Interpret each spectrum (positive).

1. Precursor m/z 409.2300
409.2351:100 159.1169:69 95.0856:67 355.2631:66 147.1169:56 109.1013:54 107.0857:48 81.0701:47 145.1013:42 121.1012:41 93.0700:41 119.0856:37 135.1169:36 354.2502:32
Small ions: 159.1169 C12H15+, 147.1169 C11H15+, 145.1013 C11H13+, 135.1169 C10H15+, 119.0856 C9H11+, 109.1013 C8H13+, 107.0857 C8H11+, 95.0856 C7H11+, 93.0700 C7H9+, 81.0701 C6H9+. No confident formula. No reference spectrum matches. RT 4.2 min.

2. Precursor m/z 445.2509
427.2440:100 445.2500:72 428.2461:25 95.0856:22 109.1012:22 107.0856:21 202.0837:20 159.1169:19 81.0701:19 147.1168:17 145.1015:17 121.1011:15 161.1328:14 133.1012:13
Small ions: 161.1328 C12H17+, 159.1169 C12H15+, 147.1168 C11H15+, 145.1015 C11H13+, 133.1012 C10H13+, 109.1012 C8H13+, 107.0856 C8H11+, 95.0856 C7H11+, 81.0701 C6H9+. Candidate ion formulas, none certain: C25H37N2O3S+ (score 0.31, explains 87%); C21H37N2O8+ (score 0.23, explains 86%); C19H38N2NaO8+ (score 0.09, explains 88%). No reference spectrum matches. RT 4.2 min.

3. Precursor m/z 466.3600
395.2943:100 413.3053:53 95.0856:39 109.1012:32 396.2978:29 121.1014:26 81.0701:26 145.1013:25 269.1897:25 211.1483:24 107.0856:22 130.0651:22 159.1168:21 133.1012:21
Small ions: 159.1168 C12H15+, 145.1013 C11H13+, 133.1012 C10H13+, 130.0651 C9H8N+, 109.1012 C8H13+, 107.0856 C8H11+, 95.0856 C7H11+, 81.0701 C6H9+. Commonly read as 130.0651 (indole methylene), though other structures fit. No confident formula. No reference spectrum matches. RT 4.2 min.

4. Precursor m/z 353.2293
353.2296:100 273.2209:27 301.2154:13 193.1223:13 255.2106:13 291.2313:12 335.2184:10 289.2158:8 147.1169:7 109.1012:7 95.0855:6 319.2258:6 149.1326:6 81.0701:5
Ion formula probably C20H33O5+. Another ion of the same compound would help confirm this. Confidence 0.73. RT 4.2 min.
Annotated peaks: m/z 81.0701 C6H9+; m/z 95.0855 C7H11+; m/z 109.1012 C8H13+; m/z 147.1169 C11H15+; m/z 149.1326 C11H17+; m/z 193.1223 C12H17O2+; m/z 255.2106 C19H27+; m/z 273.2209 C19H29O+; m/z 289.2158 C19H29O2+; m/z 291.2313 C19H31O2+; m/z 353.2296 C20H33O5+ precursor

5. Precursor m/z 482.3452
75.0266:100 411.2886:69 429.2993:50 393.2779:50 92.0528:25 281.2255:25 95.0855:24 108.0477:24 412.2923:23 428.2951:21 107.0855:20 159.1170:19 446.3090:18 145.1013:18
Ion C27H48NO6+, likely [M+NH4]+ of C27H44O6; structure open. Class: Steroids and steroid derivatives. This scan alone may not settle the call. Confidence 0.86. RT 4.2 min.
Annotated peaks: m/z 95.0855 C7H11+; m/z 107.0855 C8H11+; m/z 145.1013 C11H13+; m/z 159.1170 C12H15+; m/z 393.2779 C27H37O2+; m/z 411.2886 C27H39O3+; m/z 428.2951 C27H40O4+•; m/z 429.2993 C27H41O4+
Possible structures for C27H44O6 [M+NH4]+ (probability): CC(CC=CC(CO)C(=O)O)C1CCC2C3C(O)CC4CC(O)CCC4(C)C3CC(O)C12C: 19%; CC(=CCCC(C)C1CCC2C3C(O)CC4CC(O)CC(O)C4(C)C3CC(O)C12C)C(=O)O: 3%; something else: 78%

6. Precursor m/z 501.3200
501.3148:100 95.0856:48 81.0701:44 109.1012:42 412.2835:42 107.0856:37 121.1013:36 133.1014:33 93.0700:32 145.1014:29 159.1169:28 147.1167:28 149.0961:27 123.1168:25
Candidate ion formulas, none certain: C30H45O6+ (score 0.79, explains 100%); C23H50O9P+ (score 0.16, explains 100%). Assuming C30H45O6+: peaks explained: 159.1169 C12H15+, 149.0961 C10H13O+, 147.1167 C11H15+, 145.1014 C11H13+, 133.1014 C10H13+, 123.1168 C9H15+, 109.1012 C8H13+, 107.0856 C8H11+, 95.0856 C7H11+, 93.0700 C7H9+, 81.0701 C6H9+. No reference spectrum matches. RT 4.3 min.

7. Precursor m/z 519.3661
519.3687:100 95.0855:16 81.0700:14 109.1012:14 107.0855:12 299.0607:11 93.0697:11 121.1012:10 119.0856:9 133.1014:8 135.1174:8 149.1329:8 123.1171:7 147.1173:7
Ion formula probably C29H52NaO6+. This scan alone may not settle the call. Confidence 0.67. RT 4.3 min.
Annotated peaks: m/z 81.0700 C6H9+; m/z 93.0697 C7H9+; m/z 95.0855 C7H11+; m/z 107.0855 C8H11+; m/z 109.1012 C8H13+; m/z 119.0856 C9H11+; m/z 123.1171 C9H15+; m/z 133.1014 C10H13+; m/z 135.1174 C10H15+; m/z 147.1173 C11H15+; m/z 149.1329 C11H17+; m/z 519.3687 C29H52NaO6+ precursor

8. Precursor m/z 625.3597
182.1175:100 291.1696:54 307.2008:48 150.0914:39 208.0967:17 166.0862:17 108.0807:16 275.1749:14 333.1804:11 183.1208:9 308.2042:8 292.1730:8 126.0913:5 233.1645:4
Ion formula probably C34H49N4O7+. Confidence 0.69. RT 4.3 min.
Annotated peaks: m/z 108.0807 C7H10N+; m/z 126.0913 C7H12NO+; m/z 150.0914 C9H12NO+; m/z 166.0862 C9H12NO2+; m/z 182.1175 C10H16NO2+; m/z 208.0967 C11H14NO3+; m/z 233.1645 C14H21N2O+; m/z 275.1749 C16H23N2O2+; m/z 291.1696 C16H23N2O3+; m/z 307.2008 C17H27N2O3+; m/z 333.1804 C18H25N2O4+

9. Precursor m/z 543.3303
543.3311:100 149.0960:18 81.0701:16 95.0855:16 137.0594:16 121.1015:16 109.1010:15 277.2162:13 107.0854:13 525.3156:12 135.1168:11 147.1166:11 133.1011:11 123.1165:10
Ion C30H48NaO7+, likely [M+Na]+ of C30H48O7; structure open. Confidence 0.75. RT 4.3 min.
Annotated peaks: m/z 81.0701 C6H9+; m/z 95.0855 C7H11+; m/z 107.0854 C8H11+; m/z 109.1010 C8H13+; m/z 123.1165 C9H15+; m/z 133.1011 C10H13+; m/z 135.1168 C10H15+; m/z 137.0594 C8H9O2+; m/z 147.1166 C11H15+; m/z 149.0960 C10H13O+; m/z 277.2162 C18H29O2+; m/z 525.3156 C30H46NaO6+; m/z 543.3311 C30H48NaO7+ precursor

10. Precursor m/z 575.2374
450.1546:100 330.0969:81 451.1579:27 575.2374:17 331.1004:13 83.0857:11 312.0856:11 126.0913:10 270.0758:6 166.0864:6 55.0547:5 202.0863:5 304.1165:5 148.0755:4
Small ions: 83.0857 C6H11+, 55.0547 C4H7+. No confident formula. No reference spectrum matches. RT 4.3 min.

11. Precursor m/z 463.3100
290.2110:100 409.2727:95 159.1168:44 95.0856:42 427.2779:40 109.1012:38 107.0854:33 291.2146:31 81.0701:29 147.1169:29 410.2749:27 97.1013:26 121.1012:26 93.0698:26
Small ions: 159.1168 C12H15+, 147.1169 C11H15+, 109.1012 C8H13+, 107.0854 C8H11+, 97.1013 C7H13+, 95.0856 C7H11+, 93.0698 C7H9+, 81.0701 C6H9+. No confident formula. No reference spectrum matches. RT 4.3 min.

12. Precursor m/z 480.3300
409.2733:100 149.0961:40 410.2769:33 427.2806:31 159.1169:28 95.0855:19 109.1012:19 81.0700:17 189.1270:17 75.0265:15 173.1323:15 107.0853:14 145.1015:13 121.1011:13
Ion C27H46NO6+, likely [M+NH4]+ of C27H42O6; structure open. This scan alone may not settle the call. Confidence 0.84. RT 4.3 min.
Annotated peaks: m/z 81.0700 C6H9+; m/z 95.0855 C7H11+; m/z 107.0853 C8H11+; m/z 109.1012 C8H13+; m/z 145.1015 C11H13+; m/z 149.0961 C10H13O+; m/z 159.1169 C12H15+; m/z 173.1323 C13H17+; m/z 189.1270 C13H17O+; m/z 409.2733 C27H37O3+

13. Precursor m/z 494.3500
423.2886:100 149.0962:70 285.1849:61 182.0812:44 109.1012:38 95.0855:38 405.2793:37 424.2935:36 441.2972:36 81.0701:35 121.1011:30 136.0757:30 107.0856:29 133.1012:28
Small ions: 133.1012 C10H13+, 109.1012 C8H13+, 107.0856 C8H11+, 95.0855 C7H11+, 81.0701 C6H9+. Candidate ion formulas, none certain: C28H48NO6+ (score 0.12, explains 88%). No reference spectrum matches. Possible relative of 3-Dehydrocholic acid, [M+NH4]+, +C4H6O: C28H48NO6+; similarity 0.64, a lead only. RT 4.3 min.

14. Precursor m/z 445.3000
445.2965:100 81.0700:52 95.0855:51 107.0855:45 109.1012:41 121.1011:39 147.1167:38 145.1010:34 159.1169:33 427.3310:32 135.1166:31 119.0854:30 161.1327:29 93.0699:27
Small ions: 161.1327 C12H17+, 159.1169 C12H15+, 147.1167 C11H15+, 145.1010 C11H13+, 135.1166 C10H15+, 119.0854 C9H11+, 109.1012 C8H13+, 107.0855 C8H11+, 95.0855 C7H11+, 93.0699 C7H9+, 81.0700 C6H9+. No confident formula. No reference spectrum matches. RT 4.3 min.

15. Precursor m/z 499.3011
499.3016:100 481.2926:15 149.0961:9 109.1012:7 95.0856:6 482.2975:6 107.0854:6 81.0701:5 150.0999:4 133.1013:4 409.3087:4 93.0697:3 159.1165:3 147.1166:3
Ion C28H44NaO6+, likely [M+Na]+ of C28H44O6; structure open. Confidence 0.87. RT 4.4 min.
Annotated peaks: m/z 81.0701 C6H9+; m/z 93.0697 C7H9+; m/z 95.0856 C7H11+; m/z 107.0854 C8H11+; m/z 109.1012 C8H13+; m/z 133.1013 C10H13+; m/z 147.1166 C11H15+; m/z 149.0961 C10H13O+; m/z 159.1165 C12H15+; m/z 481.2926 C28H42NaO5+; m/z 499.3016 C28H44NaO6+ precursor

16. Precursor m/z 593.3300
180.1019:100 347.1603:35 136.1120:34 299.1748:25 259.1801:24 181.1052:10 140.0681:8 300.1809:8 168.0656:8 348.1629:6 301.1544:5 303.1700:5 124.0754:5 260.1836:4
Tentatively Urobilinogen, CCC1=C(C)C(Cc2[nH]c(Cc3[nH]c(CC4NC(=O)C(C)=C4CC)c(C)c3CCC(=O)O)c(CCC(=O)O)c2C)NC1=O (C33H44N4O6, [M+H]+). Class: Tetrapyrroles and derivatives. Confidence 0.61. RT 4.4 min.
Annotated peaks: m/z 124.0754 C7H10NO+; m/z 136.1120 C9H14N+; m/z 168.0656 C8H10NO3+; m/z 180.1019 C10H14NO2+; m/z 259.1801 C16H23N2O+; m/z 299.1748 C18H23N2O2+; m/z 301.1544 C17H21N2O3+; m/z 303.1700 C17H23N2O3+; m/z 347.1603 C18H23N2O5+
Possible structures for C33H44N4O6 [M+H]+ (probability): Urobilinogen, CCC1=C(C)C(Cc2[nH]c(Cc3[nH]c(CC4NC(=O)C(C)=C4CC)c(C)c3CCC(=O)O)c(CCC(=O)O)c2C)NC1=O: 61%; CCC1=C(C)C(Cc2[nH]c(Cc3[nH]c(CC4NC(=O)C(CC)=C4C)c(C)c3CCC(=O)O)c(CCC(=O)O)c2C)NC1=O: 8%; something else: 31%

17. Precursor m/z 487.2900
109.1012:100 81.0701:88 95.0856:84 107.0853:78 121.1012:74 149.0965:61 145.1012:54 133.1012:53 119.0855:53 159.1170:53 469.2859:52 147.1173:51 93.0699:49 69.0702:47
Candidate ion formulas, none certain: C25H43O9+ (score 0.50, explains 95%). Assuming C25H43O9+: fragments: 159.1170 C12H15+, 149.0965 C10H13O+, 147.1173 C11H15+, 145.1012 C11H13+, 133.1012 C10H13+, 119.0855 C9H11+, 109.1012 C8H13+, 107.0853 C8H11+, 95.0856 C7H11+, 93.0699 C7H9+, 81.0701 C6H9+, 69.0702 C5H9+. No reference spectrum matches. RT 4.4 min.

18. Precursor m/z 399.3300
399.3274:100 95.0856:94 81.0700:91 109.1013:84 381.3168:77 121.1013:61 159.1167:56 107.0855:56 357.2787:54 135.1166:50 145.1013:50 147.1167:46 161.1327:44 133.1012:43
Small ions: 161.1327 C12H17+, 159.1167 C12H15+, 147.1167 C11H15+, 145.1013 C11H13+, 135.1166 C10H15+, 133.1012 C10H13+, 109.1013 C8H13+, 107.0855 C8H11+, 95.0856 C7H11+, 81.0700 C6H9+. Candidate ion formulas, none certain: C24H47O2S+ (score 0.19, explains 95%). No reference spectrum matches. RT 4.4 min.

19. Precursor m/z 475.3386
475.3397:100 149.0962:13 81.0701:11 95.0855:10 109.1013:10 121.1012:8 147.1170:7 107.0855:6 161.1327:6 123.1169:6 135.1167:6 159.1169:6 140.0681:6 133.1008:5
Ion formula probably C29H47O5+. Confidence 0.76. RT 4.4 min.
Annotated peaks: m/z 81.0701 C6H9+; m/z 95.0855 C7H11+; m/z 107.0855 C8H11+; m/z 109.1013 C8H13+; m/z 123.1169 C9H15+; m/z 133.1008 C10H13+; m/z 135.1167 C10H15+; m/z 147.1170 C11H15+; m/z 149.0962 C10H13O+; m/z 159.1169 C12H15+; m/z 161.1327 C12H17+; m/z 475.3397 C29H47O5+ precursor

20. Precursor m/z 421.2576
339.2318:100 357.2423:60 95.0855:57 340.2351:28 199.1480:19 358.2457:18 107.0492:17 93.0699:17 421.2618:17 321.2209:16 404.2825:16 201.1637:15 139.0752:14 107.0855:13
Ion C24H37O6+, likely [M+H]+ of C24H36O6; structure open. Class: Steroids and steroid derivatives. Confidence 0.87. RT 4.4 min.
Annotated peaks: m/z 93.0699 C7H9+; m/z 95.0855 C7H11+; m/z 107.0492 C7H7O+; m/z 107.0855 C8H11+; m/z 139.0752 C8H11O2+; m/z 199.1480 C15H19+; m/z 201.1637 C15H21+; m/z 321.2209 C23H29O+; m/z 339.2318 C23H31O2+; m/z 357.2423 C23H33O3+; m/z 421.2618 C24H37O6+ precursor

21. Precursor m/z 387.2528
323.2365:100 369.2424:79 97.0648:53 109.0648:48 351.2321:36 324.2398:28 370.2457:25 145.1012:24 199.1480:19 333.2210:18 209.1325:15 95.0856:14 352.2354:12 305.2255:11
[M+H]+ of C24H34O4; a weak lead is 3,12-Dioxochol-4-en-24-oic Acid, CC(CCC(=O)O)C1CCC2C3CCC4=CC(=O)CCC4(C)C3CC(=O)C12C or something close to it. Class: Steroids and steroid derivatives. Confidence 0.50. RT 4.4 min.
Annotated peaks: m/z 95.0856 C7H11+; m/z 97.0648 C6H9O+; m/z 109.0648 C7H9O+; m/z 145.1012 C11H13+; m/z 199.1480 C15H19+; m/z 209.1325 C16H17+; m/z 305.2255 C23H29+; m/z 323.2365 C23H31O+; m/z 333.2210 C24H29O+; m/z 351.2321 C24H31O2+; m/z 369.2424 C24H33O3+
Possible structures for C24H34O4 [M+H]+ (probability): 3,12-Dioxochol-4-en-24-oic Acid, CC(CCC(=O)O)C1CCC2C3CCC4=CC(=O)CCC4(C)C3CC(=O)C12C: 40%; CC12CCC(=O)C=C1CCC1C2CCC2(C)C1C1CCC1C2(O)CCC(=O)O: 3%; something else: 57%

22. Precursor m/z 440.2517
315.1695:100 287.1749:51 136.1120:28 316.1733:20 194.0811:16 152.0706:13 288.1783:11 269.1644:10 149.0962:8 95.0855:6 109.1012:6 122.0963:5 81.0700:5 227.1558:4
Small ions: 136.1120 C9H14N+, 122.0963 C8H12N+, 109.1012 C8H13+, 95.0855 C7H11+. No confident formula. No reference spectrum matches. RT 4.4 min.

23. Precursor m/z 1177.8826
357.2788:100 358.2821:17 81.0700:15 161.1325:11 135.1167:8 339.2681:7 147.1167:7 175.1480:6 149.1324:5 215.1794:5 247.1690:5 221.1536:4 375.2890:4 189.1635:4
Small ions: 161.1325 C12H17+, 149.1324 C11H17+, 147.1167 C11H15+, 135.1167 C10H15+, 81.0700 C6H9+. No confident formula. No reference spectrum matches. RT 4.4 min.

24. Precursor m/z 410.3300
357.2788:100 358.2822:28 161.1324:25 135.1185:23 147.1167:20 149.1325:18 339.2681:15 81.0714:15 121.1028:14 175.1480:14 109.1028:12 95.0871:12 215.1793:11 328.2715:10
Likely Deoxycholic acid, CC(CCC(=O)O)C1CCC2C3CCC4CC(O)CCC4(C)C3CC(O)C12C or a close isomer (C24H40O4, [M+NH4]+). Class: Steroids and steroid derivatives. Confidence 0.84. RT 4.4 min.
Annotated peaks: m/z 147.1167 C11H15+; m/z 149.1325 C11H17+; m/z 161.1324 C12H17+; m/z 175.1480 C13H19+; m/z 215.1793 C16H23+; m/z 339.2681 C24H35O+; m/z 357.2788 C24H37O2+
Possible structures for C24H40O4 [M+NH4]+ (probability): Deoxycholic acid, CC(CCC(=O)O)C1CCC2C3CCC4CC(O)CCC4(C)C3CC(O)C12C: 41%; Hyodeoxycholic acid, CC(CCC(=O)O)C1CCC2C3CC(O)C4CC(O)CCC4(C)C3CCC12C: 8%; ChenoDeoxyCholic acid, CC(CCC(=O)O)C1CCC2C3C(O)CC4CC(O)CCC4(C)C3CCC12C: 8%; CC(CCC(=O)O)C1CCC2C3CCC4CC(O)CCC4(C)C3C(O)CC12C: 4%; 11beta,12beta-Dihydroxy-5beta-cholan-24-oic Acid, CC(CCC(=O)O)C1CCC2C3CCC4CCCCC4(C)C3C(O)C(O)C12C: 4%; something else: 35%

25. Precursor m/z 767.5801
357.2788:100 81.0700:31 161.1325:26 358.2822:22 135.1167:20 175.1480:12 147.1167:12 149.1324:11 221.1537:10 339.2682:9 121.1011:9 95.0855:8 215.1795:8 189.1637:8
[M+H]+ of C48H78O7; a weak lead is CC(CCC(=O)OC1CCC2(C)C(CCC3C2CC(O)C2(C)C(C(C)CCC(=O)O)CCC32)C1)C1CCC2C3CCC4CC(O)CCC4(C)C3CC(O)C12C or something close to it. Class: Steroids and steroid derivatives. Confidence 0.51. RT 4.4 min.
Annotated peaks: m/z 81.0700 C6H9+; m/z 95.0855 C7H11+; m/z 135.1167 C10H15+; m/z 147.1167 C11H15+; m/z 149.1324 C11H17+; m/z 161.1325 C12H17+; m/z 175.1480 C13H19+; m/z 189.1637 C14H21+; m/z 215.1795 C16H23+; m/z 221.1537 C14H21O2+; m/z 339.2682 C24H35O+; m/z 357.2788 C24H37O2+

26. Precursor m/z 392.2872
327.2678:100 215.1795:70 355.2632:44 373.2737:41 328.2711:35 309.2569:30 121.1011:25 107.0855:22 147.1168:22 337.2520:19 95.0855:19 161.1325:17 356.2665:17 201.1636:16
Ion C24H39O4+, likely [M+H]+ of C24H38O4; structure open. Class: Steroids and steroid derivatives. The selected precursor is its M+1 isotope peak. Confidence 0.71. RT 4.4 min.

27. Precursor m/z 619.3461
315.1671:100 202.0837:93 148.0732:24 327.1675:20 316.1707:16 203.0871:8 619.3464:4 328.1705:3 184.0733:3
[M+Na]+ of C33H48N4O6, probably Stercobilinogen, CCC1C(=O)NC(Cc2[nH]c(Cc3[nH]c(CC4NC(=O)C(C)C4CC)c(C)c3CCC(=O)O)c(CCC(=O)O)c2C)C1C. Confidence 0.77. RT 4.5 min.
Annotated peaks: m/z 148.0732 C7H11NNaO+; m/z 619.3464 C33H48N4NaO6+ precursor
Possible structures for C33H48N4O6 [M+Na]+ (probability): Stercobilinogen, CCC1C(=O)NC(Cc2[nH]c(Cc3[nH]c(CC4NC(=O)C(C)C4CC)c(C)c3CCC(=O)O)c(CCC(=O)O)c2C)C1C: 77%; something else: 23%

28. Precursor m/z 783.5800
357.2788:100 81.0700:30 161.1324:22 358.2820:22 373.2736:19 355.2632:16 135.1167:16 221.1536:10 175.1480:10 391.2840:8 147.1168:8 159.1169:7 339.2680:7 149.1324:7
Ion formula probably C48H79O8+. Confidence 0.58. RT 4.5 min.
Annotated peaks: m/z 81.0700 C6H9+; m/z 135.1167 C10H15+; m/z 147.1168 C11H15+; m/z 149.1324 C11H17+; m/z 159.1169 C12H15+; m/z 161.1324 C12H17+; m/z 175.1480 C13H19+; m/z 221.1536 C14H21O2+; m/z 339.2680 C24H35O+; m/z 355.2632 C24H35O2+; m/z 357.2788 C24H37O2+; m/z 373.2736 C24H37O3+; m/z 391.2840 C24H39O4+
Possible structures for C48H78O8 [M+H]+ (probability): CC(CCC(=O)O)C1CCC2C3C(O)CC4CC(OC(=O)CCC(C)C5CCC6C7C(O)CC8CC(O)CCC8(C)C7CC(O)C56C)CCC4(C)C3CCC12C: 8%; CC(CCC(=O)OC1CCC2(C)C(C1)CC(O)C1C2CC(O)C2(C)C(C(C)CCC(=O)O)CCC12)C1CCC2C3CCC4CC(O)CCC4(C)C3CC(O)C12C: 3%; something else: 89%

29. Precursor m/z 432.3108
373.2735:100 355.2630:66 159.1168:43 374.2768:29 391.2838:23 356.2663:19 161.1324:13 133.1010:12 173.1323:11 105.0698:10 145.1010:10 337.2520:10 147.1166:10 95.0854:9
Ion formula probably C26H42NO4+. Another ion of the same compound would help confirm this. Confidence 0.89. RT 4.5 min.
Annotated peaks: m/z 95.0854 C7H11+; m/z 105.0698 C8H9+; m/z 133.1010 C10H13+; m/z 145.1010 C11H13+; m/z 147.1166 C11H15+; m/z 159.1168 C12H15+; m/z 161.1324 C12H17+; m/z 173.1323 C13H17+; m/z 337.2520 C24H33O+; m/z 355.2630 C24H35O2+; m/z 373.2735 C24H37O3+; m/z 391.2838 C24H39O4+

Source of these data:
Source: Rattus norvegicus
Mass spectrometer: Q Exactive
Material: feces
Title: ONR RatStudy
Accession: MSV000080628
